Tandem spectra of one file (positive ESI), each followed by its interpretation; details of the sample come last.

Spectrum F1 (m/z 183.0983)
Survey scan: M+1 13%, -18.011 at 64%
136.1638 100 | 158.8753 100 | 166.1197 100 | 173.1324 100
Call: Ion formula probably C10H15O3+. A better scan would help confirm this. Much of the strong signal is not assigned to this ion. Retention time: 28.0 min. Energy setting: 20.

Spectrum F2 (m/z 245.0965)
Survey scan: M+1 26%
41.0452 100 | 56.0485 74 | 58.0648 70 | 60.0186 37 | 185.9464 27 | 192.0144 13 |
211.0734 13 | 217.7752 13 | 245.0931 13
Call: Low-mass fragments fit 58.0648 C3H8N+, 56.0485 C3H6N+. Formula: undetermined. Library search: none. Retention time: 28.0 min. Energy setting: 20.

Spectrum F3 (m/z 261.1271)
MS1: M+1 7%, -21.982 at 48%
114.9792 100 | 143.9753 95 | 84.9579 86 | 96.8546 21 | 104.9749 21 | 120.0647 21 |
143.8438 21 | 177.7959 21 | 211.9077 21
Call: Ion formula probably C10H22NaO6+. This ion alone may not settle the call. Much of the strong signal is not assigned to this ion. Retention time: 28.0 min. Energy setting: 20.

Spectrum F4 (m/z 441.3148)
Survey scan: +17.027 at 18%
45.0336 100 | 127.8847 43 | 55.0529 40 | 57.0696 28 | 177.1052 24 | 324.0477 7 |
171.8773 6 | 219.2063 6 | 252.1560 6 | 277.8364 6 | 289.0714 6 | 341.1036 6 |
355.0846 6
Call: Low-mass fragments fit 57.0696 C4H9+, 55.0529 C4H7+, 45.0336 C2H5O+. Formula: undetermined. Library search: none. Retention time: 28.0 min. Energy setting: 20.

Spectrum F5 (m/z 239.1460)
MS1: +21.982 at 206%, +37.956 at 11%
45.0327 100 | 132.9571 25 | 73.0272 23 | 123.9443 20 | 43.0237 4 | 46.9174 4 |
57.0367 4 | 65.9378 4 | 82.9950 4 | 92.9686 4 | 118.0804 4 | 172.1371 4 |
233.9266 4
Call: C10H23O6+; most likely C10H22O6 as [M+H]+. No structure assigned. Likely class: Organooxygen compounds. A better scan would help confirm this. Confidence 0.90. Retention time: 28.0 min. Energy setting: 20.
Annotated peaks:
- m/z 45.0327 C2H5O+ loss of C8H18O5
- m/z 73.0272 C3H5O2+ loss of C7H18O4
Possible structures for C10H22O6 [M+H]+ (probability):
- 26% pentaethylene glycol, OCCOCCOCCOCCOCCO
- 74% other

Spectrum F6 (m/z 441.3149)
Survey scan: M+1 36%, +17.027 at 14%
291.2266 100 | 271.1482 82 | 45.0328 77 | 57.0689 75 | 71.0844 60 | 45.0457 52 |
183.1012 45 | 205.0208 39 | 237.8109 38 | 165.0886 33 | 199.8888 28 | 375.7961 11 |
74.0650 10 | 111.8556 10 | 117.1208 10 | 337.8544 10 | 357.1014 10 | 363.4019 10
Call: Low-mass fragments fit 71.0844 C5H11+, 57.0689 C4H9+, 45.0328 C2H5O+. Formula: undetermined. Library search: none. Retention time: 28.0 min. Energy setting: 20.

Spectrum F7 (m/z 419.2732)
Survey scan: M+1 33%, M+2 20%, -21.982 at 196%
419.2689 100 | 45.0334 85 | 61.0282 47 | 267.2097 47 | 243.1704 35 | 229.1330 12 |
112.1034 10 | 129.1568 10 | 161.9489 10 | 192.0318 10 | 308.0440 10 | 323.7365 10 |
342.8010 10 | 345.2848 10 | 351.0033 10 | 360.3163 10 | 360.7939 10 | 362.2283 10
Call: Low-mass fragments fit 61.0282 C2H5O2+, 45.0334 C2H5O+. Formula: undetermined. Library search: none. Retention time: 28.0 min. Energy setting: 20.

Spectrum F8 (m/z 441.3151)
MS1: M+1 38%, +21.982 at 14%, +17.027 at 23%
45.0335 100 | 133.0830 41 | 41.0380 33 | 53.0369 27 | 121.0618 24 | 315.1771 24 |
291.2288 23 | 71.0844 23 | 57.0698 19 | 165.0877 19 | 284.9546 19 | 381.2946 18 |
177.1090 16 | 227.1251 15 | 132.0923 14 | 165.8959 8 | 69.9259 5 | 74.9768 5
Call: Neutral losses: C2H4O2 to 381.2946. Low-mass fragments fit 71.0844 C5H11+, 57.0698 C4H9+, 45.0335 C2H5O+, 41.0380 C3H5+. Formula: undetermined. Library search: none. Retention time: 28.0 min. Energy setting: 20.

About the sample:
Organism: Homo sapiens
Instrument: Bruker TIMS tof MS
Run details: material: urine; extract: FASP filtrate; chromatography: Reversed phase; Bruker Intensity Solo 1.8 C18-2 (2.1 × 100 mm 1.8 μm 90 Å); factor: Metabolite peak Area; sample source: Urine
Project: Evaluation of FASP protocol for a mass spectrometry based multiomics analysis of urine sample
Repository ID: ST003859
